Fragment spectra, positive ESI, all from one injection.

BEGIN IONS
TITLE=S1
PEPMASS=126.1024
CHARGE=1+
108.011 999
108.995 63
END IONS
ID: Tentative composition C6H12N3+. It comes off at 0.6 min. Energy setting: 40.

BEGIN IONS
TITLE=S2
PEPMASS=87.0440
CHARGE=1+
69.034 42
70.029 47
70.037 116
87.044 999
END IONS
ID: Likely formula C4H6O2 ([M+H]+, ion C4H7O2+). It comes off at 0.7 min. Energy setting: 40.

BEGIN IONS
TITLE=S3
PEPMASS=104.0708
58.065 95 C3H8N+ loss of CH2O2
60.081 999 C3H10N+ loss of CO2
87.044 69 C4H7O2+ loss of NH3
END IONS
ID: Likely formula C4H9NO2 ([M+H]+, ion C4H10NO2+). The spectrum may be mixed. It comes off at 0.7 min. Energy setting: 40.

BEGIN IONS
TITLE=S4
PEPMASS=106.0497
60.045 999 C2H6NO+ loss of CH2O2
60.081 71
88.039 149 C3H6NO2+ loss of H2O
END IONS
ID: Likely SERINE, NC(CO)C(=O)O (C3H7NO3, [M+H]+). It comes off at 0.6 min. Energy setting: 40.
Chance of each structure for C3H7NO3 [M+H]+: 83% SERINE, NC(CO)C(=O)O; 17% other

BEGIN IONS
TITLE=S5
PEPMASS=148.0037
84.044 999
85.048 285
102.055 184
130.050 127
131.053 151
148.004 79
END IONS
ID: The ion is C2H7NNaO3S+. Another ion of the same compound would help confirm this. Some main peaks are unassigned, so the spectrum may be mixed. It comes off at 0.6 min. Energy setting: 40.

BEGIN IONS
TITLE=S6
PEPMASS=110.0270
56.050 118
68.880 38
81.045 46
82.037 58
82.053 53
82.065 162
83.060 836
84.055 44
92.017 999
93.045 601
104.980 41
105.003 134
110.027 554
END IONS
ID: Tentative composition C2H8NO2S+. It comes off at 0.7 min. Energy setting: 40.

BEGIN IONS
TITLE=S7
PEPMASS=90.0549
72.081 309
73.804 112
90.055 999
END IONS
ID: Tentative composition C3H8NO2+. Possibly formed in the source. It comes off at 0.6 min. Energy setting: 40.

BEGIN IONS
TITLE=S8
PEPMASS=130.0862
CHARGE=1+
56.050 38
84.044 999 C4H6NO+ loss of C2H6O
84.081 36
85.028 60 C4H5O2+ loss of C2H7N
END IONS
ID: Tentatively Pipecolic acid, O=C(O)C1CCCCN1 (C6H11NO2, [M+H]+). The spectrum may be mixed. It comes off at 0.6 min. Energy setting: 40.
Chance of each structure for C6H11NO2 [M+H]+: 65% Pipecolic acid, O=C(O)C1CCCCN1; 35% other

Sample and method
Sample origin: Homo sapiens
Mass spectrometer: Thermo Q Exactive HF-X Orbitrap
Treatment: beta-glucan
Material: monocytes (cultured cells)
Method: reversed phase C18, positive mode
This injection: chromatography: Reversed phase; ACQUITY UPLC BEH C18 (100 x 2.1mm,1.7um); sample source: Cultured cells
Project: Lactate activates trained immunity by fueling the tricarboxylic acid cycle and regulating histone lactylation
